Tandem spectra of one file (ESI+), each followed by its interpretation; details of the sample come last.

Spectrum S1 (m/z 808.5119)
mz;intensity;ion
184.0703;0.087;
309.2416;0.883;C19H33O3+
339.2776;0.024;
385.2736;1.000;
619.4897;0.048;C38H67O6+
625.4836;0.097;
649.4944;0.022;
649.5164;0.067;C43H69O4+
667.4706;0.034;
667.5122;0.091;
667.5472;0.057;
748.3474;0.024;
749.4481;0.076;
749.4761;0.024;
749.5201;0.088;
750.5475;0.196;
773.4702;0.085;C44H70O9P+ (H2O + NH3 lost)
773.5057;0.028;
790.5369;0.149;
790.5828;0.025;
791.4848;0.388;C44H72O10P+ (NH3 lost)
-> Tentative composition C44H75NO10P+. RT = 263 s

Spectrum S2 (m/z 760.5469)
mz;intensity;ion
184.0718;0.142;C9H12O4+•
263.2014;0.024;
337.2693;0.023;
339.2906;0.123;C21H39O3+
393.2989;0.054;C24H41O4+
437.3259;0.033;
461.3660;0.046;
601.4822;0.854;C38H65O5+
619.4818;0.039;
724.4827;0.052;
742.5059;1.000;
-> Tentative composition C41H79NO9P+. A better scan would help confirm this. Estimated probability 0.75. RT = 267 s

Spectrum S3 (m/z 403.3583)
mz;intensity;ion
105.0675;0.028;
131.0841;0.027;
133.0977;0.022;
159.1157;0.039;
165.1315;0.023;
177.1306;0.030;
185.1311;0.023;
199.1473;0.022;
213.1611;0.035;
219.2182;0.021;
255.2189;0.029;
257.2225;0.030;
367.3381;0.131;C27H43+ (2 H2O lost)
385.3443;1.000;C27H45O+ (H2O lost)
403.3564;0.630;C27H47O2+ (precursor)
-> Likely formula C27H46O2 ([M+H]+, ion C27H47O2+). Likely class: Steroids and steroid derivatives. Estimated probability 0.82. RT = 272 s.
Possible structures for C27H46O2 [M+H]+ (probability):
  CC(C)CCCC(C)C1CCC2C3CC4OC45CC(O)CCC5(C)C3CCC12C 0.30
  4beta-hydroxy-cholesterol (LMST01010014), CC(C)CCCC(C)C1CCC2C3CC=C4C(O)C(O)CCC4(C)C3CCC12C 0.10
  5Alpha-Cholestan-3Beta-Ol-6-One, CC(C)CCCC(C)C1CCC2C3CC(=O)C4CC(O)CCC4(C)C3CCC12C 0.10
  astropectenol D, CC(C)CCCC(C)C1CCC2C3=CCC4CC(O)CCC4(C)C3(O)CCC21C 0.09
  20S-Hydroxycholesterol, CC(C)CCCC(C)(O)C1CCC2C3CC=C4CC(O)CCC4(C)C3CCC21C 0.05
  not listed 0.36

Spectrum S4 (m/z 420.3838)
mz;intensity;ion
149.0241;0.045;
159.1164;0.026;
213.1617;0.026;
367.3351;0.178;C27H43+ (2 H2O + NH3 lost)
385.3473;1.000;C27H45O+ (H2O + NH3 lost)
403.3577;0.746;C27H47O2+ (NH3 lost)
420.3840;0.208;C27H50NO2+ (precursor)
-> [M+NH4]+ of C27H46O2; a weak lead is CC(C)CCCC(C)C1CCC2C3CC4OC45CC(O)CCC5(C)C3CCC12C or something close to it. Likely class: Steroids and steroid derivatives. Estimated probability 0.62. RT = 273 s.
Possible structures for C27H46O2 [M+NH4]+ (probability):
  7alpha-Hydroxycholesterol, CC(C)CCCC(C)C1CCC2C3C(O)C=C4CC(O)CCC4(C)C3CCC12C 0.30
  CC(C)CCCC(C)C1CCC2C3CC4OC45CC(O)CCC5(C)C3CCC12C 0.16
  5Alpha-Cholestan-3Beta-Ol-6-One, CC(C)CCCC(C)C1CCC2C3CC(=O)C4CC(O)CCC4(C)C3CCC12C 0.15
  4beta-hydroxy-cholesterol (LMST01010014), CC(C)CCCC(C)C1CCC2C3CC=C4C(O)C(O)CCC4(C)C3CCC12C 0.08
  astropectenol D, CC(C)CCCC(C)C1CCC2C3=CCC4CC(O)CCC4(C)C3(O)CCC21C 0.03
  not listed 0.28

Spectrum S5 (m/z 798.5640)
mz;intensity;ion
149.0233;0.021;C8H5O3+
167.0355;0.006;
184.0729;0.101;C5H15NO4P+
279.1589;0.013;C16H23O4+
391.2837;0.150;C24H39O4+
613.4835;0.007;
615.4904;0.041;C39H68O3P+
639.5015;0.033;C41H67O5+
657.5101;0.033;
739.4838;0.051;
780.5535;0.258;C44H79NO8P+ (H2O lost)
796.0117;0.007;
798.5618;1.000;C44H81NO9P+ (precursor)
-> Likely formula C44H80NO9P ([M+H]+, ion C44H81NO9P+). Estimated probability 0.88. RT = 273 s

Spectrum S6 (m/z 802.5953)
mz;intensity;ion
184.0716;0.246;
339.2887;0.034;
625.5109;0.022;
643.5257;0.402;C41H71O5+
661.5394;0.142;C41H73O6+
766.5323;0.049;
784.5579;1.000;C44H81O9P+•
-> Tentative composition C44H85NO9P+. A better scan would help confirm this. Estimated probability 0.78. RT = 275 s

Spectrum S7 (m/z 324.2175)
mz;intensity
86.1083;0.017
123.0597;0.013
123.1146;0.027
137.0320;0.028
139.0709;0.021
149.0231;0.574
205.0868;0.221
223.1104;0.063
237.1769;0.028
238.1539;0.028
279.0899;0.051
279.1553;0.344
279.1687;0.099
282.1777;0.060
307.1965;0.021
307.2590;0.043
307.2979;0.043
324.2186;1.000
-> Tentative composition C18H30NO4+. A better scan would help confirm this. RT = 280 s

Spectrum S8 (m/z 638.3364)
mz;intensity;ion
215.1440;0.028;
223.0529;0.060;
271.2070;0.071;C19H27O+
279.1159;0.081;
335.1786;0.119;
397.0623;0.027;
453.1241;0.118;C21H27O7P2+
509.1861;0.294;C25H35O7P2+
565.2487;0.348;C29H43O7P2+ (C4H11N lost)
621.3110;1.000;C33H51O7P2+ (NH3 lost)
638.3372;0.133;C33H54NO7P2+ (precursor)
-> Tentative composition C33H54NO7P2+. Estimated probability 0.59. RT = 280 s.
Possible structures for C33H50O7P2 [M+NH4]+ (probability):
  CC(C)(C)c1ccc(OP2OCC3(CO2)COP(=O)(Oc2ccc(C(C)(C)C)cc2C(C)(C)C)OC3)c(C(C)(C)C)c1 0.39
  not listed 0.61

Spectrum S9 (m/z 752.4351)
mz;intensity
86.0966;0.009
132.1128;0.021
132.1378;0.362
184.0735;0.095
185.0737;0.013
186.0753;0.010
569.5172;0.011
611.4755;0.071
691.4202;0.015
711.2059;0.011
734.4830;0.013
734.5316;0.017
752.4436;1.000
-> Low-mass fragments fit 132.1378 C7H18NO+, 132.1128 C5H14N3O+. No confident formula. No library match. RT = 283 s

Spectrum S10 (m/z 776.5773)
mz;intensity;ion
184.0730;0.192;C5H15NO4P+
617.5134;0.014;
635.5224;0.021;C39H71O6+
758.5685;0.415;C42H81NO8P+ (H2O lost)
776.5753;1.000;C42H83NO9P+ (precursor)
-> A weak lead: PC 34:1;O, C42H82NO9P, [M+H]+. This ion alone may not settle the call. Estimated probability 0.51. RT = 283 s

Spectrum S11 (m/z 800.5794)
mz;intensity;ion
184.0730;0.160;C5H15NO4P+
339.2884;0.011;
641.5125;0.070;
659.5218;0.038;C41H71O6+
764.5198;0.012;
782.5645;0.327;C44H81NO8P+ (H2O lost)
800.5746;1.000;C44H83NO9P+ (precursor)
-> A weak lead: PC 36:3;O, C44H82NO9P, [M+H]+. Estimated probability 0.59. RT = 283 s

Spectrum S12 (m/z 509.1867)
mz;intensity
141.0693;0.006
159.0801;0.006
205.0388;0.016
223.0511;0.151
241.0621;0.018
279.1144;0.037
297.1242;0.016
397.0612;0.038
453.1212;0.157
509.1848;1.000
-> Reads as metal adduct ion. Estimated probability 0.66. RT = 284 s

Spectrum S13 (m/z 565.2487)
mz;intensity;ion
215.1423;0.023;
223.0516;0.127;C11H12O3P+
241.0626;0.017;
271.2054;0.039;C19H27O+
279.1143;0.083;C15H20O3P+
297.1247;0.015;
335.1769;0.060;C19H28O3P+
397.0597;0.033;C17H19O7P2+
413.3261;0.013;
431.3359;0.014;
453.1196;0.178;C21H27O7P2+
509.1841;0.608;C25H35O7P2+ (C4H8 lost)
565.2465;1.000;C29H43O7P2+ (precursor)
-> Tentative composition C29H43O7P2+. Estimated probability 0.58. RT = 285 s

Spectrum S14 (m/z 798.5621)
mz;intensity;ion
149.0225;0.005;C8H5O3+
184.0730;0.059;C5H15NO4P+
309.2430;0.005;C19H33O3+
375.2903;0.005;C24H39O3+
391.2843;0.031;C24H39O4+
615.4954;0.099;C39H67O5+
639.5024;0.015;C37H70NO5P+•
657.5067;0.018;
739.4852;0.111;
780.5441;0.108;
798.5610;1.000;C44H81NO9P+ (precursor)
-> Tentative composition C44H81NO9P+. Estimated probability 0.65. RT = 294 s

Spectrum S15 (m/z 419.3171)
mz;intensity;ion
57.0723;0.060;
71.0867;0.147;
85.1019;0.100;C6H13+
127.1480;0.127;C9H19+
149.0224;0.858;C8H5O3+
167.0322;0.026;
275.1639;0.209;C17H23O3+
293.1747;0.095;C17H25O4+
402.3489;0.023;
419.3166;1.000;C26H43O4+ (precursor)
-> Likely Diisononyl phthalate, CC(C)CCCCCCOC(=O)c1ccccc1C(=O)OCCCCCCC(C)C or a close isomer (C26H42O4, [M+H]+). Estimated probability 0.76. RT = 295 s.
Possible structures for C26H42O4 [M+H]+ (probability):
  Diisononyl phthalate, CC(C)CCCCCCOC(=O)c1ccccc1C(=O)OCCCCCCC(C)C 0.76
  Bis(3,5,5-trimethylhexyl) phthalate, CC(CCOC(=O)c1ccccc1C(=O)OCCC(C)CC(C)(C)C)CC(C)(C)C 0.08
  not listed 0.16

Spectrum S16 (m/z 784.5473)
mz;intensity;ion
184.0721;0.028;
337.2736;0.027;C21H37O3+
601.4697;0.030;
625.5173;0.463;
643.5255;0.100;C41H71O5+
725.4681;0.042;
726.5106;0.045;C40H73NO8P+ (C3H6O lost)
766.5319;0.426;
767.4326;0.019;
784.5452;1.000;C43H79NO9P+ (precursor)
-> Tentative composition C43H79NO9P+. Likely class: Glycerophospholipids. Estimated probability 0.87. RT = 298 s

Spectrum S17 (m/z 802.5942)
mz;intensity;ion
184.0728;0.149;C5H15NO4P+
643.5249;0.019;C41H72O3P+
661.5397;0.022;C41H73O6+
784.5822;0.366;C44H83NO8P+ (H2O lost)
802.5910;1.000;C44H85NO9P+ (precursor)
-> Likely formula C44H84NO9P ([M+H]+, ion C44H85NO9P+). Estimated probability 0.80. RT = 299 s

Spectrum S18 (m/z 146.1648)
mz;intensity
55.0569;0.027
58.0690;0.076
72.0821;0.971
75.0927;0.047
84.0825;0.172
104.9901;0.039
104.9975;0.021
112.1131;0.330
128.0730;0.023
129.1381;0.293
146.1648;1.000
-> Composition C7H20N3+; not identified further. A better scan would help confirm this. RT = 300 s

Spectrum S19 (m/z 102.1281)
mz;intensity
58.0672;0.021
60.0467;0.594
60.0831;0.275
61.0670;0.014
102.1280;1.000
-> Tentative composition C6H16N+. RT = 302 s

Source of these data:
Source: Homo sapiens
Run details: genotype: vector control; material: HuH-7_Lok liver cell line cells; dose: 200 µM oleate for 24 h; strain: HuH-7_Lok; treatment: BSA-oleate; medium: delipidated serum DMEM
Study: Metabolomics Workbench ST000679 - GNPS - Functional genomics study on Non Alcoholic fatty liver disease (NAFLD) - part II
MassIVE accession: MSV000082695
